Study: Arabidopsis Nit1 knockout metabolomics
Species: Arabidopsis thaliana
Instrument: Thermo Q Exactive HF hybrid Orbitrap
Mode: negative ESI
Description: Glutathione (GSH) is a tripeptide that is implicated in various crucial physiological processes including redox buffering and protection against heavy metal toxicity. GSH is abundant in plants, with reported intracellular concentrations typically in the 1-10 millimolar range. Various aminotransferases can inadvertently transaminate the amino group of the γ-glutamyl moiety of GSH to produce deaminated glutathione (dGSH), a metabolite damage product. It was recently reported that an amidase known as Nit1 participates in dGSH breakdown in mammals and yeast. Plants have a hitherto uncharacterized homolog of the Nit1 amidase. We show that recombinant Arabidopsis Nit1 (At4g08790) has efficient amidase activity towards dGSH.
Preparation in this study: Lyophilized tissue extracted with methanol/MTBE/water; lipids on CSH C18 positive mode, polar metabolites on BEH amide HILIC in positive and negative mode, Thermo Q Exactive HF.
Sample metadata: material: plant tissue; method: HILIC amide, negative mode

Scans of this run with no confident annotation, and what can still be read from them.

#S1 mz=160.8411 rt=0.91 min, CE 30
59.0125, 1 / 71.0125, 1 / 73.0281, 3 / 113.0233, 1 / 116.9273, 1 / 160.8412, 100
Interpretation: No annotation.

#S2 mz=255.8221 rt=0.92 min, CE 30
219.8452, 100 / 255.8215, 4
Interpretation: Reads as inorganic or metal-containing ion. This scan alone may not settle the call. Confidence 0.78.

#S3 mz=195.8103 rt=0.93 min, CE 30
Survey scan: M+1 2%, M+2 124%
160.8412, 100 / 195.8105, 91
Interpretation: Reads as inorganic or metal-containing ion. Confidence 0.80.

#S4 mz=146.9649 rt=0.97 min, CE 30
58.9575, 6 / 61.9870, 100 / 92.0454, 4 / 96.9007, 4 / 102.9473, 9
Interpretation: Reads as inorganic or metal-containing ion. This scan alone may not settle the call. Confidence 0.65.

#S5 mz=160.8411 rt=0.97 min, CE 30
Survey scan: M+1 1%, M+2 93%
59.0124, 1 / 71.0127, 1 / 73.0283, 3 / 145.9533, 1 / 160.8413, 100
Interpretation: Reads as inorganic or metal-containing ion. This scan alone may not settle the call. Confidence 0.72.

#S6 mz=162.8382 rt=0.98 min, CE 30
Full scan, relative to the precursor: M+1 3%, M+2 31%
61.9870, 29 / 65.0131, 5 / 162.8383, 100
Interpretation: Reads as inorganic or metal-containing ion. This scan alone may not settle the call. Confidence 0.78.

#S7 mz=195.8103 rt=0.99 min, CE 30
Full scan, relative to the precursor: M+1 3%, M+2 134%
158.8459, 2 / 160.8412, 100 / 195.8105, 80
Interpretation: Reads as inorganic or metal-containing ion. Confidence 0.80.

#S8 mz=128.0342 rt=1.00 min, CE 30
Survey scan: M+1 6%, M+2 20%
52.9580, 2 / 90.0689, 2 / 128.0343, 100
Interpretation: Best ion formula, uncertain: C5H6NO3-. This scan alone may not settle the call.

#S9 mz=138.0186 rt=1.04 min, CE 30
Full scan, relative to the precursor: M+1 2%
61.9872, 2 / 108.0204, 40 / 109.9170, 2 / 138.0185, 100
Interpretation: Best ion formula, uncertain: C6H4NO3-.

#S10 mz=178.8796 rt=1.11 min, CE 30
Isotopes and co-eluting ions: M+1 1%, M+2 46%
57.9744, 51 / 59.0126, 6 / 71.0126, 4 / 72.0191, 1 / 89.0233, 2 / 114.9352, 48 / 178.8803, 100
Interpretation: Reads as inorganic or metal-containing ion. This scan alone may not settle the call. Confidence 0.78.

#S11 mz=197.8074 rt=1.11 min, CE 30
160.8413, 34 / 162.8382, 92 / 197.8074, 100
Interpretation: Reads as inorganic or metal-containing ion. This scan alone may not settle the call. Confidence 0.78.

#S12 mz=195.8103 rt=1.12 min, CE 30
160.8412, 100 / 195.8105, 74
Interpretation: Reads as inorganic or metal-containing ion. This scan alone may not settle the call. Confidence 0.78.

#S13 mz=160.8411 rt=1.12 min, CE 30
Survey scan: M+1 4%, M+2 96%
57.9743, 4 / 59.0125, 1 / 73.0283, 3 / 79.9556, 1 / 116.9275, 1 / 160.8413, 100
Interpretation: Reads as inorganic or metal-containing ion. This scan alone may not settle the call. Confidence 0.75.

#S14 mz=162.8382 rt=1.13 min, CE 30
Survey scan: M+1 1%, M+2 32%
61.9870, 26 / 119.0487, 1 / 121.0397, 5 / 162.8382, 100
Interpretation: Reads as inorganic or metal-containing ion. This scan alone may not settle the call. Confidence 0.78.

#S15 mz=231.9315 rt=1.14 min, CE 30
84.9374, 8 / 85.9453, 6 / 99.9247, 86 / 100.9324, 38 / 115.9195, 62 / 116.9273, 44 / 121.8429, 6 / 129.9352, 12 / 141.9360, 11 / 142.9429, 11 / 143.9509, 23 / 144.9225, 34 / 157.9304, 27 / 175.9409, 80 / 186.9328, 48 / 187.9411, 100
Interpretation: Reads as inorganic or metal-containing ion. Confidence 0.80.

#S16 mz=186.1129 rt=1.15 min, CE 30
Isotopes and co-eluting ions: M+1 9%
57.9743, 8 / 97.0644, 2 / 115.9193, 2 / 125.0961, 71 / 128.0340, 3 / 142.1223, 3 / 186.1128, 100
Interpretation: [M-H]- of C9H17NO3; a weak lead is 9-amino-9-oxononanoic acid, NC(=O)CCCCCCCC(=O)O or something close to it. Class: Fatty Acyls. Confidence 0.51.
Structure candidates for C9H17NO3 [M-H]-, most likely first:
  36% 9-amino-9-oxononanoic acid, NC(=O)CCCCCCCC(=O)O
  4% 8-amino-2-methyl-8-oxooctanoic acid, CC(CCCCCC(N)=O)C(=O)O
  60% not listed
Annotated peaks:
  125.0961 C8H13O-
  186.1128 C9H16NO3- (precursor)

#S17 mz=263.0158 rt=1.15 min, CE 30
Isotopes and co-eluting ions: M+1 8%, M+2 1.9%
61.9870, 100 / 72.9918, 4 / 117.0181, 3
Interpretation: Reads as inorganic or metal-containing ion. This scan alone may not settle the call. Confidence 0.78.

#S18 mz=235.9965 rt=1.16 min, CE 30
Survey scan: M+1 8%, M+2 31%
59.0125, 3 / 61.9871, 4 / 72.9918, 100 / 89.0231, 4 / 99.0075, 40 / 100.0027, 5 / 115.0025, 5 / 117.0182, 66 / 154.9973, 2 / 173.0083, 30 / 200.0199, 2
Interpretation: Best ion formula, uncertain: C7H7ClNO6-. Confidence 0.66.
Annotated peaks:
  72.9918 C2HO3-
  89.0231 C3H5O3-
  99.0075 C4H3O3-
  100.0027 C3H2NO3-
  115.0025 C4H3O4-
  117.0182 C4H5O4-
  173.0083 C6H5O6-

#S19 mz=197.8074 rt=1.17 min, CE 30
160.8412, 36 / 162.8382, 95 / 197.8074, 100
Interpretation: Reads as inorganic or metal-containing ion. This scan alone may not settle the call. Confidence 0.77.
